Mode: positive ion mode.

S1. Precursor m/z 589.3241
589.3250  191 = C29H49O12+ precursor
587.4100  123
587.3436  89
586.2722  93
572.3082  466
571.3000  639
555.3047  89
554.3056  93
553.3040  544 = C29H45O10+ (loss of 2 H2O)
553.2114  98
535.2822  98
415.2311  697 = C21H35O8+
402.2213  337
402.1605  118
401.2138  1000 = C20H33O8+
397.2272  364
383.2090  431 = C20H31O7+
245.1433  181
245.1186  85 = C15H17O3+
231.1095  92
227.1260  845 = C12H19O4+
214.1103  89
213.1098  521
189.1113  263 = C9H17O4+
173.1107  96
171.1004  217 = C9H15O3+
157.0856  119 = C8H13O3+
153.0924  108 = C9H13O2+
Annotation: Ion formula probably C29H49O12+. It comes off at 5.1 min.

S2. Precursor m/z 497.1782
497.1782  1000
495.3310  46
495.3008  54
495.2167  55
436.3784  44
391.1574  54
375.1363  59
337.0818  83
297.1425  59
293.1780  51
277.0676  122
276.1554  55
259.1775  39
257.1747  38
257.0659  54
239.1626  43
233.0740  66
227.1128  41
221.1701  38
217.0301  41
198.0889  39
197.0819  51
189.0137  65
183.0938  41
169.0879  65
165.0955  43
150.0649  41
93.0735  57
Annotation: Ion formula C25H30NaO9+; adduct and structure open. This scan alone may not settle the call. It comes off at 5.1 min.

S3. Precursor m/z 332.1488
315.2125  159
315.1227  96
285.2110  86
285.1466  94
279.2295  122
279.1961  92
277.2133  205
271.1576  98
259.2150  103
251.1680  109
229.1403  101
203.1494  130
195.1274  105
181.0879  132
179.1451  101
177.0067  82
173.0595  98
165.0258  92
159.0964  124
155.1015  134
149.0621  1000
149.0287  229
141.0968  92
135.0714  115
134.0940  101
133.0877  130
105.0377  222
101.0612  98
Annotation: Ion formula C18H22NO5+; adduct and structure open. This scan alone may not settle the call. Some main peaks are unassigned, so the spectrum may be mixed. It comes off at 5.1 min.

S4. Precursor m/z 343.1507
341.2121  76
323.2558  34
305.1818  41
298.2054  37
271.0542  36
267.0662  47
266.1177  50
251.1564  41
249.2558  54
235.1272  39
229.1460  141
222.1078  45
215.1794  35
201.0495  43
177.0847  54
177.0540  197 = C10H9O3+
175.0946  44
164.0778  339
163.1138  39
163.0742  1000 = C10H11O2+
161.1017  38
149.0602  131 = C9H9O2+
149.0181  53
133.0308  137
111.1195  37
105.0313  225
99.0800  46 = C6H11O+
90.0556  53
Annotation: [M+H]+ of C20H22O5; probably Di(propylene glycol) dibenzoate, CC(COCC(C)OC(=O)c1ccccc1)OC(=O)c1ccccc1 or a near isomer. It comes off at 5.1 min.
Possible structures for C20H22O5 [M+H]+ (probability): 43% Di(propylene glycol) dibenzoate, CC(COCC(C)OC(=O)c1ccccc1)OC(=O)c1ccccc1; 7% 2-(2-benzoyloxypropoxy)propyl benzoate, CC(COC(=O)c1ccccc1)OCC(C)OC(=O)c1ccccc1; 50% not listed

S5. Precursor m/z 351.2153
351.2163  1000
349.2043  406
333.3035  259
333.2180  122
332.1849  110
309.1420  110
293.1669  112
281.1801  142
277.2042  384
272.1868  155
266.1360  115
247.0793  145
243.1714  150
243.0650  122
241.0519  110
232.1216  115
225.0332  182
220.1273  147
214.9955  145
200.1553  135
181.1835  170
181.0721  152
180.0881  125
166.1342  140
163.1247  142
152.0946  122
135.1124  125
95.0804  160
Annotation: Ion formula probably C20H31O5+. This scan alone may not settle the call. Some main peaks are unassigned, so the spectrum may be mixed. It comes off at 5.0 min.

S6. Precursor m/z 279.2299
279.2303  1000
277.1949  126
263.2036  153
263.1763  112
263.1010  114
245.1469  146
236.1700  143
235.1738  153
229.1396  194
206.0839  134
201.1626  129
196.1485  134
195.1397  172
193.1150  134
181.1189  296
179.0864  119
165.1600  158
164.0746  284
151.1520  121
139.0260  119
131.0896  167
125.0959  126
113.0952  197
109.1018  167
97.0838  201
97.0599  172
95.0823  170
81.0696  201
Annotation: Ion formula C18H31O2+; adduct and structure open. This scan alone may not settle the call. Some main peaks are unassigned, so the spectrum may be mixed. It comes off at 5.1 min.

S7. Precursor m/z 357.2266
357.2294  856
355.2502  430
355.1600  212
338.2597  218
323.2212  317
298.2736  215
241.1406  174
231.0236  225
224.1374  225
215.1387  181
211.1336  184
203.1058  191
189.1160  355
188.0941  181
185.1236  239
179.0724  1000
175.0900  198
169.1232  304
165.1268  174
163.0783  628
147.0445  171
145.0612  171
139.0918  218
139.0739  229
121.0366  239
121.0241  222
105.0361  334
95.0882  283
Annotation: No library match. No confident formula. It comes off at 5.2 min.

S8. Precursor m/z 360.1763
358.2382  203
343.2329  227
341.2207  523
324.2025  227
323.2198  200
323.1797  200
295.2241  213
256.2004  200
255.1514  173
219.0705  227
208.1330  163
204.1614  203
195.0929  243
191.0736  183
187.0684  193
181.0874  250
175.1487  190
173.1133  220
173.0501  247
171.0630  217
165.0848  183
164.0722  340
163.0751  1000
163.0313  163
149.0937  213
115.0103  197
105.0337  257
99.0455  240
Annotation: Ion formula C20H26NO5+; adduct and structure open. This scan alone may not settle the call. Some main peaks are unassigned, so the spectrum may be mixed. It comes off at 5.1 min.

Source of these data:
Organism or sample type: Homo sapiens
Instrument: maXis
Method: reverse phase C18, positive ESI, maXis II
Material: skin swab
Treatment: decomposition of donor body outdoors
Clinical group: deceased
Extract: 80% methanol
Data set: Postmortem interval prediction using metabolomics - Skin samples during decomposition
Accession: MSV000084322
